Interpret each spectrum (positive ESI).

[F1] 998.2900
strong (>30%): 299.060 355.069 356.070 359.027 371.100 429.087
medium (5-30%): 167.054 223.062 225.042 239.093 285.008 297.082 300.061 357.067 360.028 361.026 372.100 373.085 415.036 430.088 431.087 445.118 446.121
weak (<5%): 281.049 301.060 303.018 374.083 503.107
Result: Likely siloxane background ion. Retention 10.5 min.

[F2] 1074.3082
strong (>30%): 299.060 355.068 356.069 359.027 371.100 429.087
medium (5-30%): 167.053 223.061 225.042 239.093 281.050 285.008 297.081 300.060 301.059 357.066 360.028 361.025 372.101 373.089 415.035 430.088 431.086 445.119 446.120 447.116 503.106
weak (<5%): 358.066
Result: Likely siloxane background ion. Retention 11.2 min.

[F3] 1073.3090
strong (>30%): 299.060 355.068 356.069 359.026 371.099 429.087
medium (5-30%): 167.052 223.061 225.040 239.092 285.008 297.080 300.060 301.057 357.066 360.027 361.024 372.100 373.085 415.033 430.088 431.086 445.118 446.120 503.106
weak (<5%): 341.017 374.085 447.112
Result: Likely siloxane background ion. Retention 11.2 min.

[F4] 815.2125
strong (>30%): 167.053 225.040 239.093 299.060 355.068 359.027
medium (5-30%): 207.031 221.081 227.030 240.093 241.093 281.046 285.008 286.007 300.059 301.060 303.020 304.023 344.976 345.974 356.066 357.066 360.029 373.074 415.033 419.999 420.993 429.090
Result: Likely siloxane background ion. Retention 10.3 min.

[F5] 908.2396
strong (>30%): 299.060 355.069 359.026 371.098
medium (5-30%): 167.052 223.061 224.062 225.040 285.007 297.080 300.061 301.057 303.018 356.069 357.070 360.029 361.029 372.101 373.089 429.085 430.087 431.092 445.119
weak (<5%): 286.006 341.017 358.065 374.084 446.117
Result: Likely siloxane background ion. Retention 11.0 min.

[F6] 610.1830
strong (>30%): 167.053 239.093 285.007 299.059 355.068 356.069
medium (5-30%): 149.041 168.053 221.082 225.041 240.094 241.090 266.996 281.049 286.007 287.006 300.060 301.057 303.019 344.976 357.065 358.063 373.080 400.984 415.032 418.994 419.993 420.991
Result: Likely siloxane background ion. Retention 10.7 min.

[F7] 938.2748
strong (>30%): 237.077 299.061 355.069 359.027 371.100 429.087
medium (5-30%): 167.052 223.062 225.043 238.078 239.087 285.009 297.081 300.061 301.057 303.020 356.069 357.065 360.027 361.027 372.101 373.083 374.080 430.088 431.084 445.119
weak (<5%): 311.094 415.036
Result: Likely siloxane background ion. Retention 11.0 min.

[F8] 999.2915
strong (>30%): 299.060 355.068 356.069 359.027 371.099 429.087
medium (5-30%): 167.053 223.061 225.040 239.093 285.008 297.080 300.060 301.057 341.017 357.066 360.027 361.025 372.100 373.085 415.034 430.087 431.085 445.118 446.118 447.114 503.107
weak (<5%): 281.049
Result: Likely siloxane background ion. Retention 10.4 min.

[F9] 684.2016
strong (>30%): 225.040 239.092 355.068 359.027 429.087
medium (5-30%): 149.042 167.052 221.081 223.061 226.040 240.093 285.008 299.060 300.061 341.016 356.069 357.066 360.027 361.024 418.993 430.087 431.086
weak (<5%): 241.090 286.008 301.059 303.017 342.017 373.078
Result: Likely siloxane background ion. Retention 10.7 min.

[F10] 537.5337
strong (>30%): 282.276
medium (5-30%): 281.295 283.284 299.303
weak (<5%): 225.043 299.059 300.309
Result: The ion is C34H69N2O2+. This scan alone may not settle the call. Much of the strong signal is not assigned to this ion. Retention 10.4 min.

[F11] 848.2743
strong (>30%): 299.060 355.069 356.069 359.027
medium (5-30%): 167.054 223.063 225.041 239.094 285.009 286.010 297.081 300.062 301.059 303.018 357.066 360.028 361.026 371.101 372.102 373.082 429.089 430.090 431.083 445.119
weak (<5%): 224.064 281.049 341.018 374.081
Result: Likely siloxane background ion. Retention 11.1 min.

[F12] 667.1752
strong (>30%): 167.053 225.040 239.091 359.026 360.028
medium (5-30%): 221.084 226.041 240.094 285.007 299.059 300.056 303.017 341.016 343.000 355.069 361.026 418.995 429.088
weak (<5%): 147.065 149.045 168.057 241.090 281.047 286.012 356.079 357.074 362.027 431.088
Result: Likely siloxane background ion. Retention 10.7 min.

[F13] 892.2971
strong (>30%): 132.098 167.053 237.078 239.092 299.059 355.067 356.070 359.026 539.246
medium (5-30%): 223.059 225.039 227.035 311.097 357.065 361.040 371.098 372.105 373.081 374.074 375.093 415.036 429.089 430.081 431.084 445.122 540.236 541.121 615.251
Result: Likely siloxane background ion. This scan alone may not settle the call. Retention 10.3 min.

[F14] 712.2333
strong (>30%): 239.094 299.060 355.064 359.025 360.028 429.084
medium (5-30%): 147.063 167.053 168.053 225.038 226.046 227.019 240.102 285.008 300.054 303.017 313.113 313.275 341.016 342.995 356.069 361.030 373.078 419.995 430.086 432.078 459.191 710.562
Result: Likely siloxane background ion. This scan alone may not settle the call. Retention 10.7 min.

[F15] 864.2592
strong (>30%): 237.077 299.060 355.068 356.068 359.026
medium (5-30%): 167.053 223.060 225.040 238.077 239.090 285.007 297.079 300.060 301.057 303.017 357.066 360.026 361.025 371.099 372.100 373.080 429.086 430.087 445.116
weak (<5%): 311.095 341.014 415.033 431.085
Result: Likely siloxane background ion. Retention 10.3 min.

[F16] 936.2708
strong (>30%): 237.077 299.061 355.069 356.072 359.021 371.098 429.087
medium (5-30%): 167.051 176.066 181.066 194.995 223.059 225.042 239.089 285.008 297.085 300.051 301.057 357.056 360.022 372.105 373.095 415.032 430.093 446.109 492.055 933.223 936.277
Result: Likely siloxane background ion. Retention 11.0 min.

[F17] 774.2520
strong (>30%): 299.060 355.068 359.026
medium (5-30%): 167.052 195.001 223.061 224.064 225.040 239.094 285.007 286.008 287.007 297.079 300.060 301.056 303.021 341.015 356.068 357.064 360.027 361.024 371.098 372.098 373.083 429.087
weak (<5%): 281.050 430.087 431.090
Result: Likely siloxane background ion. Retention 10.3 min.

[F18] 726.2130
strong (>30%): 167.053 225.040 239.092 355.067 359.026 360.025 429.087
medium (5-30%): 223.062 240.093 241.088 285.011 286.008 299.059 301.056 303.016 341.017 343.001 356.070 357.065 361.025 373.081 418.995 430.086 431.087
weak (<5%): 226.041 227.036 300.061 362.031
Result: Likely siloxane background ion. Retention 10.8 min.

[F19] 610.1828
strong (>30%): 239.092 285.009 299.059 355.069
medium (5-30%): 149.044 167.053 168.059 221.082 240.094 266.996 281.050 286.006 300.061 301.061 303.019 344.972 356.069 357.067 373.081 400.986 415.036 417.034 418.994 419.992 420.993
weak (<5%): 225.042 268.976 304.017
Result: Likely siloxane background ion. Retention 11.2 min.

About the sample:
Acquired on: maXis
Run type: blank
Method: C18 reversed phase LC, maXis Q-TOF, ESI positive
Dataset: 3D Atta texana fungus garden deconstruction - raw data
Keywords: Atta texana, Fungus-growing Atta texana
